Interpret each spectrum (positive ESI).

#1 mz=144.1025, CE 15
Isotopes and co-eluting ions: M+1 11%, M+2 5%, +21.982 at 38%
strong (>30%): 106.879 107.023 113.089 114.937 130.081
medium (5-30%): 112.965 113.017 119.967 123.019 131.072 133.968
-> Tentative composition C7H14NO2+. Some main peaks are unassigned, so the spectrum may be mixed. Retention time: 658 s.

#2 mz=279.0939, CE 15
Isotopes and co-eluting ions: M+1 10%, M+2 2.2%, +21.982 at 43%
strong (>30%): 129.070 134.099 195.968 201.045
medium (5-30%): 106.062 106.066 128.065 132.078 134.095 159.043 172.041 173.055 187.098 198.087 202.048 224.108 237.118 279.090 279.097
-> [M+H]+ of C18H15OP; best candidate, uncertain: Triphenylphosphine oxide, O=P(c1ccccc1)(c1ccccc1)c1ccccc1. Some main peaks are unassigned, so the spectrum may be mixed. Retention time: 664 s.

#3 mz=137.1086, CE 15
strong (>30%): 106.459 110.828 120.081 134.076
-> Tentative composition C8H13N2+. A better scan would help confirm this. Some main peaks are unassigned, so the spectrum may be mixed. The spectrum may be mixed. Retention time: 665 s.

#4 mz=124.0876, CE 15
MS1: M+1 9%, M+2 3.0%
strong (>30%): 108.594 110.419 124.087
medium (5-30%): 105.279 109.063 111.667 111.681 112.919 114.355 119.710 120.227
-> The ion is C6H10N3+. A better scan would help confirm this. Some main peaks are unassigned, so the spectrum may be mixed. Retention time: 674 s.

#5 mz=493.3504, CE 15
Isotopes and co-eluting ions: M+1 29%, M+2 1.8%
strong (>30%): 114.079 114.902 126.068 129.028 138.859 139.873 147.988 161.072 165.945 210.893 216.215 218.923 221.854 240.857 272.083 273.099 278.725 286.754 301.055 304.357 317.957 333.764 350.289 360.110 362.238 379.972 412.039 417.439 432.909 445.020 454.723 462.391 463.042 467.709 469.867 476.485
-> Tentative composition C27H50NaO6+. A better scan would help confirm this. Some main peaks are unassigned, so the spectrum may be mixed. Retention time: 686 s.

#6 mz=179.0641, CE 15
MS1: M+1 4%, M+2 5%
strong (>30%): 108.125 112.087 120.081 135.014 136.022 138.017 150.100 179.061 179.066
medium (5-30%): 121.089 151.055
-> C9H11N2S+; most likely C9H10N2S as [M+H]+. No structure assigned. A better scan would help confirm this. Retention time: 687 s.
Ranked candidates: N,N-dimethyl-1,3-benzothiazol-2-amine, CN(C)c1nc2ccccc2s1 as [M+H]+, p=0.17 | N,N-dimethyl-1,3-benzothiazol-1-ium-1-amine, CN(C)[s+]1cnc2ccccc21 as [M]+, p=0.05 | other, p=0.78

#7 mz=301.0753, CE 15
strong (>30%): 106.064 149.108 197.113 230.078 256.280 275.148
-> The ion is C18H15NaOP+. Another ion of the same compound would help confirm this. Some main peaks are unassigned, so the spectrum may be mixed. The spectrum may be mixed. Retention time: 688 s.

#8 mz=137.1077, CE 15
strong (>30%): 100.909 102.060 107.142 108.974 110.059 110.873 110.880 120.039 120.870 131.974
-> Tentative composition C8H13N2+. A better scan would help confirm this. Some main peaks are unassigned, so the spectrum may be mixed. The spectrum may be mixed. Retention time: 689 s.

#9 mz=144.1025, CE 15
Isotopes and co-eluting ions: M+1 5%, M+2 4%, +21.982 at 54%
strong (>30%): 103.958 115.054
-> Tentative composition C7H14NO2+. A better scan would help confirm this. Some main peaks are unassigned, so the spectrum may be mixed. Retention time: 696 s.

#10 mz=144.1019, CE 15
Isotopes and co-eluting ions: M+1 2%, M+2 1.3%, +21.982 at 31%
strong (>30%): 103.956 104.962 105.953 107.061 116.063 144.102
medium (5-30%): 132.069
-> Tentative composition C7H14NO2+. Some main peaks are unassigned, so the spectrum may be mixed. Retention time: 712 s.

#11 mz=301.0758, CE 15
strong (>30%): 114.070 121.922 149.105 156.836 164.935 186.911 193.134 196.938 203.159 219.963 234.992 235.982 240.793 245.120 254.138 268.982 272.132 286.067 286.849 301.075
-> Tentative composition C18H15NaOP+. Another ion of the same compound would help confirm this. Some main peaks are unassigned, so the spectrum may be mixed. The spectrum may be mixed. Retention time: 714 s.

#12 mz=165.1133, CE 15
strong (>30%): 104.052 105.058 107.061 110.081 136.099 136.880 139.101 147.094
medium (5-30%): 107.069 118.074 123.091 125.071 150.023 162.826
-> Tentative composition C8H13N4+. A better scan would help confirm this. Some main peaks are unassigned, so the spectrum may be mixed. The spectrum may be mixed. Retention time: 715 s.

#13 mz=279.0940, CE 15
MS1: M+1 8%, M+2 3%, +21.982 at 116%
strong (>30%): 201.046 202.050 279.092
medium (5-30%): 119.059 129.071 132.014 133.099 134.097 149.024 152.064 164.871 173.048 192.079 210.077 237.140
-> Likely Triphenylphosphine oxide, O=P(c1ccccc1)(c1ccccc1)c1ccccc1 (C18H15OP, [M+H]+). Retention time: 715 s.

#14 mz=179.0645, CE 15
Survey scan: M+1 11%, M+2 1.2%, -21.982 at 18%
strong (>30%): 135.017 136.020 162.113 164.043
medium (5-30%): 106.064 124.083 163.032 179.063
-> Tentative composition C9H11N2S+. This spectrum alone may not be enough to confirm it. Some main peaks are unassigned, so the spectrum may be mixed. Retention time: 726 s.

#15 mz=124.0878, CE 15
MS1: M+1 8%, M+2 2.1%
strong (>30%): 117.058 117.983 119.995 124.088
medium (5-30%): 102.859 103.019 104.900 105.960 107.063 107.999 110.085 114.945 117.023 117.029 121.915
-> The ion is C6H10N3+. A better scan would help confirm this. Some main peaks are unassigned, so the spectrum may be mixed. Retention time: 729 s.

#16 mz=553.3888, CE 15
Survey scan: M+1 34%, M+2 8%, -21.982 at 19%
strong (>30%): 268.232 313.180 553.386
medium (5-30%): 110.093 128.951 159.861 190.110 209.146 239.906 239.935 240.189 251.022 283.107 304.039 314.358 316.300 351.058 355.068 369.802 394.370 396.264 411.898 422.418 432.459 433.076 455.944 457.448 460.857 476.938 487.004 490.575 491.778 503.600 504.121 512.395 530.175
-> Tentative composition C30H58NaO5S+. A better scan would help confirm this. Some main peaks are unassigned, so the spectrum may be mixed. Retention time: 744 s.

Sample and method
Instrument: Waters SYNAPT G2-S
